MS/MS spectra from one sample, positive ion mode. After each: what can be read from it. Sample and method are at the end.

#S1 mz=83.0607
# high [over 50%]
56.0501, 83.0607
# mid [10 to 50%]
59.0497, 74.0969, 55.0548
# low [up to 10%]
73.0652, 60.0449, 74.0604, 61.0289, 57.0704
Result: [M+H]+ of C4H6N2; best candidate, uncertain: Fomepizole, Cc1cn[nH]c1. Class: Azoles. It comes off at 3.0 min.
Peaks: 56.0501: C3H6N+ loss of HCN; 83.0607: C4H7N2+ (precursor)
Ranked candidates for C4H6N2 [M+H]+: Fomepizole, Cc1cn[nH]c1, p=63%; 4-methylimidazole, Cc1cnc[nH]1, p=6%; other, p=31%

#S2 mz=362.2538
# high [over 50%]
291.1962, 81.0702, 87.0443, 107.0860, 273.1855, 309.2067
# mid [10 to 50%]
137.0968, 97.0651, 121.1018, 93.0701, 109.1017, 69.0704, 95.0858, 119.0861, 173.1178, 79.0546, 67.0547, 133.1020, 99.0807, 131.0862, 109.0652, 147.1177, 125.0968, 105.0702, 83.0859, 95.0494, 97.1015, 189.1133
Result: [M+NH4]+ of C18H32O6; a weak lead is delta14-9-PhytoF, CCC(O)C=CC(O)C1CC(O)C(CCCCCCCC(=O)O)O1 or something close to it. It comes off at 2.9 min.
Peaks: 67.0547: C5H7+; 69.0704: C5H9+; 79.0546: C6H7+; 81.0702: C6H9+; 83.0859: C6H11+; 87.0443: C4H7O2+; 93.0701: C7H9+; 95.0494: C6H7O+; 95.0858: C7H11+; 97.0651: C6H9O+; 97.1015: C7H13+; 99.0807: C6H11O+; 105.0702: C8H9+; 107.0860: C8H11+; 109.0652: C7H9O+; 109.1017: C8H13+; 119.0861: C9H11+; 121.1018: C9H13+; 125.0968: C8H13O+; 131.0862: C10H11+; 133.1020: C10H13+; 137.0968: C9H13O+; 147.1177: C11H15+; 173.1178: C9H17O3+; 189.1133: C9H17O4+; 273.1855: C18H25O2+ loss of H11NO4; 291.1962: C18H27O3+ loss of H9NO3; 309.2067: C18H29O4+ loss of 2 H2O + NH3
Ranked candidates for C18H32O6 [M+NH4]+: delta14-10-PhytoF, CCC(O)C=CC1OC(C(O)CCCCCCCC(=O)O)CC1O, p=13%; delta14-9-PhytoF, CCC(O)C=CC(O)C1CC(O)C(CCCCCCCC(=O)O)O1, p=9%; delta10-13-PhytoF, CCC1OC(C(O)C=CC(O)CCCCCCCC(=O)O)CC1O, p=4%; FA 18:2+4O, CCC(O)C1CC(O)C(C=CC(O)CCCCCCCC(=O)O)O1, p=4%; other, p=70%

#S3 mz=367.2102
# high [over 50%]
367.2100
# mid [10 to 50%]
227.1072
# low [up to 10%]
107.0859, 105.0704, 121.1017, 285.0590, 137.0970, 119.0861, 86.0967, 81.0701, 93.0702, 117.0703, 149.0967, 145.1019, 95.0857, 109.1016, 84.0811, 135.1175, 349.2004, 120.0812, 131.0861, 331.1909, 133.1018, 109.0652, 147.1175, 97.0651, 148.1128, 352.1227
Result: Precursor loses H2O to 349.2004. By mass alone: 149.0967 C10H13O+, 148.1128 C10H14N+, 147.1175 C11H15+, 145.1019 C11H13+, 137.0970 C9H13O+, 135.1175 C10H15+, 133.1018 C10H13+, 131.0861 C10H11+, 121.1017 C9H13+, 120.0812 C8H10N+, 119.0861 C9H11+, 117.0703 C9H9+, 109.1016 C8H13+, 109.0652 C7H9O+, 107.0859 C8H11+, 105.0704 C8H9+, 97.0651 C6H9O+, 95.0857 C7H11+, 93.0702 C7H9+, 86.0967 C5H12N+, 84.0811 C5H10N+, 81.0701 C6H9+. Formula: undetermined. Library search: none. It comes off at 3.0 min.

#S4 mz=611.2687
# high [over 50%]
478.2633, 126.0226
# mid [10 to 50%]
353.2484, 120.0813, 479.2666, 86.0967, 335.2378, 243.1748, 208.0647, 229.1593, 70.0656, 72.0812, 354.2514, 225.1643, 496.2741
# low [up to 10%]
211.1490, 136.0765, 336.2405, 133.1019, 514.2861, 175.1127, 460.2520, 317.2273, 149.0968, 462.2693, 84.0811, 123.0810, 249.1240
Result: Likely formula C26H43NO10S2 ([M+NH4]+, ion C26H47N2O10S2+). Class: Steroids and steroid derivatives. It comes off at 2.9 min.
Peaks: 70.0656: C4H8N+; 72.0812: C4H10N+; 84.0811: C5H10N+; 86.0967: C5H12N+; 120.0813: C8H10N+; 123.0810: C8H11O+; 126.0226: C2H8NO3S+; 133.1019: C10H13+; 136.0765: C8H10NO+; 149.0968: C10H13O+; 175.1127: C12H15O+; 208.0647: C7H14NO4S+; 211.1490: C16H19+; 225.1643: C17H21+; 229.1593: C16H21O+; 243.1748: C17H23O+; 249.1240: C13H17N2O3+; 514.2861: C26H44NO7S+ loss of H3NO3S
Ranked candidates for C26H43NO10S2 [M+NH4]+: Taurocholenate sulfate, CC(C=CC(=O)NCCS(=O)(=O)O)C1CCC2C3C(O)CC4CC(OS(=O)(=O)O)CCC4(C)C3CC(O)C12C, p=6%; CC(CCC(=O)NCCS(=O)(=O)O)C1CCC2C3C(O)CC4CC(=O)CCC4(C)C3CC(OS(=O)(=O)O)C12C (in silico), p=6%; CC(CCC(=O)NCCS(=O)(=O)O)C1CCC2C3C(OS(=O)(=O)O)CC4CC(=O)CCC4(C)C3CC(O)C12C (in silico), p=5%; other, p=83%

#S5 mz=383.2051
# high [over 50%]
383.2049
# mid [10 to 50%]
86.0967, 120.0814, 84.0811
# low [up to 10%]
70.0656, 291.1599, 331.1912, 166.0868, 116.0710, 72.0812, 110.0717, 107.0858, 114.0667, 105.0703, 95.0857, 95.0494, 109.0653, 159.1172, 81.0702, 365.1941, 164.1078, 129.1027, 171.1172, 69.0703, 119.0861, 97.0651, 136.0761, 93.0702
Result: Precursor loses H2O to 365.1941. By mass alone: 171.1172 C13H15+, 164.1078 C10H14NO+, 159.1172 C12H15+, 136.0761 C8H10NO+, 129.1027 C6H13N2O+, 120.0814 C8H10N+, 119.0861 C9H11+, 116.0710 C5H10NO2+, 114.0667 C4H8N3O+, 110.0717 C5H8N3+, 109.0653 C7H9O+, 107.0858 C8H11+, 105.0703 C8H9+, 97.0651 C6H9O+, 95.0857 C7H11+, 95.0494 C6H7O+, 93.0702 C7H9+, 86.0967 C5H12N+, 84.0811 C5H10N+, 81.0702 C6H9+, 72.0812 C4H10N+, 70.0656 C4H8N+, 69.0703 C5H9+. Ranked ion formulas (unconfirmed): C16H27N6O5+, score 0.12. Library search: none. It comes off at 2.9 min.

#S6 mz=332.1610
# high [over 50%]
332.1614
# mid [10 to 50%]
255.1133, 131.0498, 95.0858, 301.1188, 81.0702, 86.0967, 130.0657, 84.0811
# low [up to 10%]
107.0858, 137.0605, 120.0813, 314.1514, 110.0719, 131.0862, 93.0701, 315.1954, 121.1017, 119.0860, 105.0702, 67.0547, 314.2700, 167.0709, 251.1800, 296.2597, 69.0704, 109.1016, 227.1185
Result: Likely formula C17H21N3O4 ([M+H]+, ion C17H22N3O4+). A better scan would help confirm this. It comes off at 2.9 min.
Peaks: 67.0547: C5H7+; 69.0704: C5H9+; 81.0702: C6H9+; 84.0811: C5H10N+; 86.0967: C5H12N+; 93.0701: C7H9+; 95.0858: C7H11+; 105.0702: C8H9+; 107.0858: C8H11+; 109.1016: C8H13+; 110.0719: C5H8N3+; 119.0860: C9H11+; 120.0813: C8H10N+; 121.1017: C9H13+; 130.0657: C9H8N+; 131.0498: C9H7O+; 131.0862: C10H11+; 137.0605: C8H9O2+; 167.0709: C9H11O3+; 227.1185: C14H15N2O+; 255.1133: C15H15N2O2+ loss of C2H7NO2; 301.1188: C16H17N2O4+ loss of CH5N; 314.1514: C17H20N3O3+ loss of H2O; 332.1614: C17H22N3O4+ (precursor)
Ranked candidates for C17H18N2O4 [M+NH4]+: DMCM, CCc1c(C(=O)OC)ncc2[nH]c3cc(OC)c(OC)cc3c12, p=15%; other, p=85%

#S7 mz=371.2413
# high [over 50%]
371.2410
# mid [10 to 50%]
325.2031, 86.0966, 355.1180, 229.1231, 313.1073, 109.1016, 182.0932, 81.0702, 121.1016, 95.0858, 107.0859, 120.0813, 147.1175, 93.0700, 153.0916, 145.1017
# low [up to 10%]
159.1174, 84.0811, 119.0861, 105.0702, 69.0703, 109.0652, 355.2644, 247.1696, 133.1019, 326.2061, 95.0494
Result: By mass alone: 159.1174 C12H15+, 153.0916 C9H13O2+, 147.1175 C11H15+, 145.1017 C11H13+, 133.1019 C10H13+, 121.1016 C9H13+, 120.0813 C8H10N+, 119.0861 C9H11+, 109.1016 C8H13+, 109.0652 C7H9O+, 107.0859 C8H11+, 105.0702 C8H9+, 95.0858 C7H11+, 95.0494 C6H7O+, 93.0700 C7H9+, 86.0966 C5H12N+, 84.0811 C5H10N+, 81.0702 C6H9+, 69.0703 C5H9+. Formula: undetermined. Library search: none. It comes off at 3.0 min.

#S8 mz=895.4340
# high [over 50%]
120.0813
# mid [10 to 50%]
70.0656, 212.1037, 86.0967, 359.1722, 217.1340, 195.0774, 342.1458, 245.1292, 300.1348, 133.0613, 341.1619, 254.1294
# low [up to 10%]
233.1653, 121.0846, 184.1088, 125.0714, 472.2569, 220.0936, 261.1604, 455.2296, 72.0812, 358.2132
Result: Likely formula C42H58N10O12 ([M+H]+, ion C42H59N10O12+). It comes off at 2.9 min.
Peaks: 70.0656: C4H8N+; 72.0812: C4H10N+; 86.0967: C5H12N+; 120.0813: C8H10N+; 125.0714: C6H9N2O+; 133.0613: C4H9N2O3+; 184.1088: C8H14N3O2+; 195.0774: C9H11N2O3+; 212.1037: C9H14N3O3+; 217.1340: C13H17N2O+; 220.0936: C7H14N3O5+; 233.1653: C14H21N2O+; 245.1292: C14H17N2O2+; 254.1294: C15H16N3O+; 261.1604: C15H21N2O2+; 300.1348: C16H18N3O3+; 341.1619: C18H21N4O3+; 342.1458: C18H20N3O4+; 358.2132: C20H28N3O3+

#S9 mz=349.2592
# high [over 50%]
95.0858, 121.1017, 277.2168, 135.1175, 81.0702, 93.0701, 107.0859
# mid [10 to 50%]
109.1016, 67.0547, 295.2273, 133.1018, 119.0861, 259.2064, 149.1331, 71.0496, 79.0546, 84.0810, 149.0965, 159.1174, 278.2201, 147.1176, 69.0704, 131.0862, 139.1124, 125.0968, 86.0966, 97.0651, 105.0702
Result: Precursor loses 3 H2O to 295.2273. By mass alone: 149.1331 C11H17+, 149.0965 C10H13O+, 147.1176 C11H15+, 139.1124 C9H15O+, 135.1175 C10H15+, 133.1018 C10H13+, 131.0862 C10H11+, 125.0968 C8H13O+, 121.1017 C9H13+, 119.0861 C9H11+, 109.1016 C8H13+, 107.0859 C8H11+, 105.0702 C8H9+, 97.0651 C6H9O+, 95.0858 C7H11+, 93.0701 C7H9+, 86.0966 C5H12N+, 84.0810 C5H10N+, 81.0702 C6H9+, 79.0546 C6H7+, 71.0496 C4H7O+, 69.0704 C5H9+, 67.0547 C5H7+. Formula: undetermined. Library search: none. It comes off at 3.0 min.

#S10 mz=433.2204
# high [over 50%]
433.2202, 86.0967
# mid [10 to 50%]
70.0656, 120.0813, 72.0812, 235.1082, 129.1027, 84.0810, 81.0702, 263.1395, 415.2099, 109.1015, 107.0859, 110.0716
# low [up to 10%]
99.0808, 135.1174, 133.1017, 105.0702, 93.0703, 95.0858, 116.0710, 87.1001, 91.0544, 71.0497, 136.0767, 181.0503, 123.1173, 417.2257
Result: Precursor loses H2O to 415.2099. Ranked ion formulas (unconfirmed): C20H29N6O5+, score 0.73; C19H33N2O9+, score 0.11. Top candidate: [M+H]+ of C20H28N6O5. Assuming C20H29N6O5+: fragment formulas: 415.2099 C20H27N6O4+, 263.1395 C14H19N2O3+, 235.1082 C12H15N2O3+, 181.0503 C9H9O4+, 136.0767 C8H10NO+, 135.1174 C10H15+, 133.1017 C10H13+, 129.1027 C6H13N2O+, 123.1173 C9H15+, 120.0813 C8H10N+, 116.0710 C5H10NO2+, 110.0716 C5H8N3+, 109.1015 C8H13+, 107.0859 C8H11+, 105.0702 C8H9+, 99.0808 C6H11O+, 95.0858 C7H11+, 93.0703 C7H9+, 91.0544 C7H7+, 86.0967 C5H12N+, 84.0810 C5H10N+, 81.0702 C6H9+, 72.0812 C4H10N+, 71.0497 C4H7O+, 70.0656 C4H8N+. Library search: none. It comes off at 2.9 min.

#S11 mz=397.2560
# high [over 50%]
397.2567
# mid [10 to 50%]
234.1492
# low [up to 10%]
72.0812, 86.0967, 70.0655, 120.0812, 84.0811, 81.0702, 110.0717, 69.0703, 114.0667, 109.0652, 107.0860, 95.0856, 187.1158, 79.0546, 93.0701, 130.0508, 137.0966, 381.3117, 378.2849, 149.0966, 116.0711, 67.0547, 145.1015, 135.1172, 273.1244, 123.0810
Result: By mass alone: 149.0966 C10H13O+, 145.1015 C11H13+, 137.0966 C9H13O+, 135.1172 C10H15+, 130.0508 C5H8NO3+, 123.0810 C8H11O+, 120.0812 C8H10N+, 116.0711 C5H10NO2+, 114.0667 C4H8N3O+, 110.0717 C5H8N3+, 109.0652 C7H9O+, 107.0860 C8H11+, 95.0856 C7H11+, 93.0701 C7H9+, 86.0967 C5H12N+, 84.0811 C5H10N+, 81.0702 C6H9+, 79.0546 C6H7+, 72.0812 C4H10N+, 70.0655 C4H8N+, 69.0703 C5H9+, 67.0547 C5H7+. Formula: undetermined. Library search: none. It comes off at 2.9 min.

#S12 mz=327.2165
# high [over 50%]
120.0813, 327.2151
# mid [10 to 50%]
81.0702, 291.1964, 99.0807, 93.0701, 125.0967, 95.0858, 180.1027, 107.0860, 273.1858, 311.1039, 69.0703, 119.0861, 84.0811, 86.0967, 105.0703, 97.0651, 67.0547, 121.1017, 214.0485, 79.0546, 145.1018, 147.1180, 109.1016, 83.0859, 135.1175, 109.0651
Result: Precursor loses 2 H2O to 291.1964, 3 H2O to 273.1858. By mass alone: 145.1018 C11H13+, 135.1175 C10H15+, 125.0967 C8H13O+, 121.1017 C9H13+, 120.0813 C8H10N+, 119.0861 C9H11+, 109.1016 C8H13+, 109.0651 C7H9O+, 107.0860 C8H11+, 105.0703 C8H9+, 99.0807 C6H11O+, 97.0651 C6H9O+, 95.0858 C7H11+, 93.0701 C7H9+, 86.0967 C5H12N+, 84.0811 C5H10N+, 83.0859 C6H11+, 81.0702 C6H9+, 79.0546 C6H7+, 69.0703 C5H9+, 67.0547 C5H7+. Formula: undetermined. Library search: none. It comes off at 3.0 min.

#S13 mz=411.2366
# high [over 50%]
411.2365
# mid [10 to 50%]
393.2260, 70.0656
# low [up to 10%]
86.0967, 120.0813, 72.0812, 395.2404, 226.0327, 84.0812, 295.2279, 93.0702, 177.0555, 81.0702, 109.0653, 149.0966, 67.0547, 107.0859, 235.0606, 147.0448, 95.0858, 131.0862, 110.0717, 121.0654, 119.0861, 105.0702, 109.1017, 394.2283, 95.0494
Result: Precursor loses H2O to 393.2260. By mass alone: 149.0966 C10H13O+, 131.0862 C10H11+, 121.0654 C8H9O+, 120.0813 C8H10N+, 119.0861 C9H11+, 110.0717 C5H8N3+, 109.1017 C8H13+, 109.0653 C7H9O+, 107.0859 C8H11+, 105.0702 C8H9+, 95.0858 C7H11+, 95.0494 C6H7O+, 93.0702 C7H9+, 86.0967 C5H12N+, 84.0812 C5H10N+, 81.0702 C6H9+, 72.0812 C4H10N+, 70.0656 C4H8N+, 67.0547 C5H7+. Formula: undetermined. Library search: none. It comes off at 3.0 min.

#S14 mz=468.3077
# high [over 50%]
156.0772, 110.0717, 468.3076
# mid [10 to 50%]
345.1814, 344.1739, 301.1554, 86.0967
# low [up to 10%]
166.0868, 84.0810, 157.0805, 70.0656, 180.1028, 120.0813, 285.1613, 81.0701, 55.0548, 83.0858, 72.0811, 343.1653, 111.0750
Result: Likely formula C24H41N3O6 ([M+H]+, ion C24H42N3O6+). A better scan would help confirm this. It comes off at 3.0 min.
Peaks: 55.0548: C4H7+; 70.0656: C4H8N+; 72.0811: C4H10N+; 81.0701: C6H9+; 83.0858: C6H11+; 84.0810: C5H10N+; 86.0967: C5H12N+; 110.0717: C5H8N3+; 120.0813: C8H10N+; 156.0772: C6H10N3O2+; 166.0868: C9H12NO2+; 180.1028: C10H14NO2+; 468.3076: C24H42N3O6+ (precursor)

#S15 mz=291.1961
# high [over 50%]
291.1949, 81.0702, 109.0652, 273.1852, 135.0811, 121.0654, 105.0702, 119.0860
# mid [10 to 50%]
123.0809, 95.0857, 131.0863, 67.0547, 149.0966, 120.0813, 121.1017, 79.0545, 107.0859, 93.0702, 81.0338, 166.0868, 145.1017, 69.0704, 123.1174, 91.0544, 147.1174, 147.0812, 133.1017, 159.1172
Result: Precursor loses H2O to 273.1852. By mass alone: 159.1172 C12H15+, 149.0966 C10H13O+, 147.1174 C11H15+, 145.1017 C11H13+, 135.0811 C9H11O+, 133.1017 C10H13+, 131.0863 C10H11+, 123.1174 C9H15+, 123.0809 C8H11O+, 121.1017 C9H13+, 121.0654 C8H9O+, 119.0860 C9H11+, 109.0652 C7H9O+, 107.0859 C8H11+, 105.0702 C8H9+, 95.0857 C7H11+, 93.0702 C7H9+, 91.0544 C7H7+, 81.0702 C6H9+, 81.0338 C5H5O+, 79.0545 C6H7+, 69.0704 C5H9+, 67.0547 C5H7+. Formula: undetermined. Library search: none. It comes off at 3.0 min.

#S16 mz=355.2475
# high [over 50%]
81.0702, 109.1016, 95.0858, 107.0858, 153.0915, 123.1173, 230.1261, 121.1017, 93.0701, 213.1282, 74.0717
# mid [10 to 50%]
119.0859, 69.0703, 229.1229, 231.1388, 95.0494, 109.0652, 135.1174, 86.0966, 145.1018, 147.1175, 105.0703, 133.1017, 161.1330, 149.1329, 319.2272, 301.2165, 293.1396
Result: Precursor loses 2 H2O to 319.2272, 3 H2O to 301.2165. By mass alone: 161.1330 C12H17+, 153.0915 C9H13O2+, 149.1329 C11H17+, 147.1175 C11H15+, 145.1018 C11H13+, 135.1174 C10H15+, 133.1017 C10H13+, 123.1173 C9H15+, 121.1017 C9H13+, 119.0859 C9H11+, 109.1016 C8H13+, 109.0652 C7H9O+, 107.0858 C8H11+, 105.0703 C8H9+, 95.0858 C7H11+, 95.0494 C6H7O+, 93.0701 C7H9+, 86.0966 C5H12N+, 81.0702 C6H9+, 74.0717 C2H8N3+, 69.0703 C5H9+. Formula: undetermined. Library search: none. It comes off at 3.1 min.

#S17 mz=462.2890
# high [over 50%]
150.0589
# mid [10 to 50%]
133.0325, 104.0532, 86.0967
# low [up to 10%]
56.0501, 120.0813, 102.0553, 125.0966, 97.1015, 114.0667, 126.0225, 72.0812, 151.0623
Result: Tentative composition C23H44NO6S+. It comes off at 3.0 min.
Peaks: 56.0501: C3H6N+; 72.0812: C4H10N+; 86.0967: C5H12N+; 97.1015: C7H13+; 102.0553: C4H8NO2+; 104.0532: C4H10NS+; 120.0813: C8H10N+; 125.0966: C8H13O+; 126.0225: C2H8NO3S+; 133.0325: C5H9O2S+; 150.0589: C5H12NO2S+

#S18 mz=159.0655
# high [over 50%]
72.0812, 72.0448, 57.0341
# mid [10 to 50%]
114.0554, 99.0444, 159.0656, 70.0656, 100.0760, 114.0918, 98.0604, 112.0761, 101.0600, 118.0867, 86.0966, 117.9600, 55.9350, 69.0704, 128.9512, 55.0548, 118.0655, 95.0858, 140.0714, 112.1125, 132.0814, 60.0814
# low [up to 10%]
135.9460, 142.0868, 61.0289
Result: Precursor loses C2H4O2 to 99.0444. By mass alone: 114.0554 C5H8NO2+, 101.0600 C5H9O2+, 99.0444 C5H7O2+, 98.0604 C5H8NO+, 69.0704 C5H9+, 61.0289 C2H5O2+, 57.0341 C3H5O+, 55.0548 C4H7+. Formula: undetermined. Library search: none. It comes off at 3.0 min.

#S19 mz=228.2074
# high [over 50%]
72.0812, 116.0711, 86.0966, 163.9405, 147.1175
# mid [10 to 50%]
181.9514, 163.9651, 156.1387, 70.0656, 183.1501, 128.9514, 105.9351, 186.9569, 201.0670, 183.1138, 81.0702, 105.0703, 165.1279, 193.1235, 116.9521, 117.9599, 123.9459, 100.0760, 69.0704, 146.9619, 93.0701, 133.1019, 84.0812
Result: Tentative composition C12H26N3O+. This spectrum alone may not be enough to confirm it. Some main peaks are unassigned, so the spectrum may be mixed. It comes off at 2.9 min.

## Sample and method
Species: Mus musculus
Instrument: Q-Exactive
Preparation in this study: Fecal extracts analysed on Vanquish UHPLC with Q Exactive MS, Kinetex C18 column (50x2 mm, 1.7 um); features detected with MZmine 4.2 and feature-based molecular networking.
Genotype: Apoe knockout
Material: feces
Data set: ApoEKO IHC mousegut
